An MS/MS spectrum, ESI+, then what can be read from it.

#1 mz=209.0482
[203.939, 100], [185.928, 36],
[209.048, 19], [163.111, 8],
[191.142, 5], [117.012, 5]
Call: Likely inorganic or metal-containing ion. A better scan would help confirm this. Observed at 408 s.

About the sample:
Sample origin: Synechocystis sp. PCC 6803 substr. GT-T
MS platform: Q Exactive HF
Study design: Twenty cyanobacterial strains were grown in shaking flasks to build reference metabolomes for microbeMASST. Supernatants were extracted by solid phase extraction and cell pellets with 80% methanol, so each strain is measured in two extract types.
Sample metadata: setting: shaking flask culture; material: culture supernatant; extract: solid phase extraction
Data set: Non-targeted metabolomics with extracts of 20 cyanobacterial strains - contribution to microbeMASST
